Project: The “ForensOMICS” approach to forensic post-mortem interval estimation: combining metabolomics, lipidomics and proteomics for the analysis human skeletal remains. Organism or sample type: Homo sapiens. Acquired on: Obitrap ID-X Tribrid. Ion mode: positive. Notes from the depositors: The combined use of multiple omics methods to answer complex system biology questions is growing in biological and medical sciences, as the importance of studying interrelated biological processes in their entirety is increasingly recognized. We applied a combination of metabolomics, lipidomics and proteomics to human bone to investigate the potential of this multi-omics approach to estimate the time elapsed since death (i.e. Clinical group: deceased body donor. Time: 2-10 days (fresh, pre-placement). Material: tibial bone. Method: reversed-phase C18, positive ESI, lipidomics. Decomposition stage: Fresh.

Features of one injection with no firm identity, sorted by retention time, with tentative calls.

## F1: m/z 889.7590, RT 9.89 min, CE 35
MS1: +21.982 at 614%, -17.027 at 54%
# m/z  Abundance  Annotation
854.7310  100
600.5072  43
599.5049  16  C39H67O4+
589.4821  15  C37H65O5+
577.5184  23  C37H69O4+
576.5059  15
575.5034  15  C37H67O4+
574.4921  52
573.4886  24  C37H65O4+
572.4764  13
317.2085  11
121.1011  12
109.1013  11  C8H13+
95.0855  22  C7H11+
ID: Best ion formula, uncertain: C54H101N2O7+. Another ion of the same compound would help confirm this. Estimated probability 0.78.

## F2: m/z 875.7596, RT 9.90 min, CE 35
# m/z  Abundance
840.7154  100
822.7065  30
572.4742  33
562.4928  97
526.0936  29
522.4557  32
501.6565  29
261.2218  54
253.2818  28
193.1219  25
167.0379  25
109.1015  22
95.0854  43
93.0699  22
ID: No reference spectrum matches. Formula: undetermined. Fragments with one fitting formula: 109.1015 C8H13+, 95.0854 C7H11+, 93.0699 C7H9+.

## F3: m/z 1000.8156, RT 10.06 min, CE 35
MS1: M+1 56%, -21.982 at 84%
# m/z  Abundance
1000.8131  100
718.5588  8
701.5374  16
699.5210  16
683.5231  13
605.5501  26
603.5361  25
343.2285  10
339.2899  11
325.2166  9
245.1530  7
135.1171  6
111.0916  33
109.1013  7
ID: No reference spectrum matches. Formula: undetermined. Fragments with one fitting formula: 111.0916 C6H11N2+, 109.1013 C8H13+.

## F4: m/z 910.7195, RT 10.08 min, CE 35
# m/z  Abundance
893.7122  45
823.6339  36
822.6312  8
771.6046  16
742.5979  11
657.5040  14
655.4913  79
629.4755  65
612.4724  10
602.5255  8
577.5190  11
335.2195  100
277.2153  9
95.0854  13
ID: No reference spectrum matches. Formula: undetermined. Fragments with one fitting formula: 95.0854 C7H11+.

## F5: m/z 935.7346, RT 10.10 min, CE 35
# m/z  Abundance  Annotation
935.7313  100  C57H100NaO8+ precursor
917.7212  35  C57H98NaO7+ loss of H2O
847.6427  60  C52H88NaO7+ loss of C5H12O
795.6124  10
682.5149  8
653.4763  11
618.5166  22
617.5115  13
616.5031  11
606.5478  8
605.5451  7  C37H74NaO4+
604.5388  12
603.5361  8  C39H71O4+
95.0854  8  C7H11+
ID: Best ion formula, uncertain: C57H100NaO8+. The spectrum may be mixed.

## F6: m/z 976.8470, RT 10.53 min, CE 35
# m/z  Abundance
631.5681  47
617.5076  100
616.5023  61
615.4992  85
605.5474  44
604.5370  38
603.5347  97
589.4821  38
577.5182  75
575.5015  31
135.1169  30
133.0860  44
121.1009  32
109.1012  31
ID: C60H112NO8+; most likely C60H108O8 as [M+NH4]+. No structure assigned. The selected precursor is its M+2 isotope peak. Estimated probability 0.80.

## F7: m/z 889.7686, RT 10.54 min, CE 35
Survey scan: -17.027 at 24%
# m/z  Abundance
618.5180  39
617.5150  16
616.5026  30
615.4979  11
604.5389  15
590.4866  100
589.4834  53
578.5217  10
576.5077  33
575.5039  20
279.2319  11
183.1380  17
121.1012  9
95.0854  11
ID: Composition C55H102NO7+; not identified further. The selected precursor is its M+1 isotope peak.

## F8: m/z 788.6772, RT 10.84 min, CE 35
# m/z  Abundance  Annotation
773.5672  23
592.5383  12
591.3593  29
549.4777  18
493.3931  13
491.3719  17  C30H51O5+
384.2932  11
315.2883  14  C19H39O3+
221.1383  24
177.1124  39
133.0860  100
117.0909  17  C6H13O2+
89.0596  86
87.0441  14  C4H7O2+
ID: Best ion formula, uncertain: C49H90NO6+. The spectrum may be mixed.

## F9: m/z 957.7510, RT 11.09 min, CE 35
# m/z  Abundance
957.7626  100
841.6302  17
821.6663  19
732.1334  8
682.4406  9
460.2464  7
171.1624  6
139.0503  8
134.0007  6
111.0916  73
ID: Best ion formula, uncertain: C57H106KO8+. Another ion of the same compound would help confirm this. The spectrum may be mixed.

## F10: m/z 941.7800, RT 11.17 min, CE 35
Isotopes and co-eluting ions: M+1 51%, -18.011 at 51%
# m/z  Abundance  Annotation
941.7781  100  C57H106NaO8+ precursor
923.7684  20  C57H104NaO7+ loss of H2O
825.6589  47  C50H90NaO7+ loss of C7H16O
811.6427  33  C49H88NaO7+ loss of C8H18O
769.6313  5  C47H86NaO6+ loss of C10H20O2
755.6166  4  C46H84NaO6+ loss of C11H22O2
699.5546  5  C42H76NaO6+
686.5465  4
657.5068  3  C39H70NaO6+
627.5338  6
605.5506  4  C39H73O4+
543.4025  4  C32H56NaO5+
541.3872  7  C32H54NaO5+
221.1150  4  C11H18NaO3+
ID: Best ion formula, uncertain: C57H106NaO8+.

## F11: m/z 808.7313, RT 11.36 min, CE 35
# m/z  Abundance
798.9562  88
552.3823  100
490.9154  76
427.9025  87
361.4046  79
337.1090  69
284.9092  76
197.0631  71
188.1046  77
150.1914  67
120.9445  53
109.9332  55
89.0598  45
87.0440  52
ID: Best ion formula, uncertain: C50H96NO6+. The selected precursor is its M+2 isotope peak.

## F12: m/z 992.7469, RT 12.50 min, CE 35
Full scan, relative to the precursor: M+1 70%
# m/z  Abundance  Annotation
976.7228  42
386.3727  12
374.1728  12  C21H26O6+•
342.3452  20
341.3421  19  C22H45O2+
298.8735  10
261.7706  11
177.1122  46  C8H17O4+
163.1580  10
134.0891  15
133.0859  100
131.0698  13  C6H11O3+
117.0910  24  C6H13O2+
111.0915  67
ID: [M+NH4]+ of C50H102O17; a weak lead is CCCCCCCCCCCCCCCCCCOCCOCCOCCOCCOCCOCCOCCOCCOCCOCCOCCOCCOCCOCCOCCOCCO or something close to it. Class: Organooxygen compounds. Estimated probability 0.52.
Candidates for C50H102O17 [M+NH4]+, with the chance of each: CCCCCCCCCCCCCCCCCCOCCOCCOCCOCCOCCOCCOCCOCCOCCOCCOCCOCCOCCOCCOCCOCCO (0.25) | CC(C)CCCCCCCCCCCCCCCOCCOCCOCCOCCOCCOCCOCCOCCOCCOCCOCCOCCOCCOCCOCCOCCO (0.05) | CCCCCCCCCCCCCCCCCCCOCC(CO)OCCOCCOCCOCCOCCOCCOCCOCCOCCOCCOCCOCCOCCOCCO (in silico) (0.03) | not listed (0.67)

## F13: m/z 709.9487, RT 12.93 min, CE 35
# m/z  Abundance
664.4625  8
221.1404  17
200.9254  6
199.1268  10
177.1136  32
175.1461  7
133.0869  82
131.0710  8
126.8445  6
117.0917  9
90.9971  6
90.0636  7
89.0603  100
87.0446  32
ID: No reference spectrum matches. Formula: undetermined. Fragments with one fitting formula: 89.0603 C4H9O2+, 87.0446 C4H7O2+. The spectrum may be mixed.

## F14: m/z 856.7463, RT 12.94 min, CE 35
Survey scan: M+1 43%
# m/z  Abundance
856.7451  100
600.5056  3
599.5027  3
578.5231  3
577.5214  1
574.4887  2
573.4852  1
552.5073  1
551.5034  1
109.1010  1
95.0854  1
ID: Best ion formula, uncertain: C55H99O6+. The selected precursor is its M+1 isotope peak.

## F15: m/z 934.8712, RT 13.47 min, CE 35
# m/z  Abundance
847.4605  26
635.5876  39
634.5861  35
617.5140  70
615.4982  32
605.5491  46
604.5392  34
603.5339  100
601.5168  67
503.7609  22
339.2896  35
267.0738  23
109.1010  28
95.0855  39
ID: Composition C59H114NO6+; not identified further. The selected precursor is its M+2 isotope peak.

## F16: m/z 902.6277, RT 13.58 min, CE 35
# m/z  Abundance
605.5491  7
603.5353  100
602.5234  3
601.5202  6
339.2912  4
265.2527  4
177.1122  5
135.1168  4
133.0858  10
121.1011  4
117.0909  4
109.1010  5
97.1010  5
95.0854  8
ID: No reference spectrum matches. Formula: undetermined. Fragments with one fitting formula: 95.0854 C7H11+. The spectrum may be mixed.

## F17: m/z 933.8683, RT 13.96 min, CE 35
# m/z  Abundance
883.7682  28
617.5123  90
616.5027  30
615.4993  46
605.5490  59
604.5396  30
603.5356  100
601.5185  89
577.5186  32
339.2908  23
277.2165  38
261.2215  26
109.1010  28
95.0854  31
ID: Composition C59H114NO6+; not identified further. The selected precursor is its M+1 isotope peak. Estimated probability 0.98.
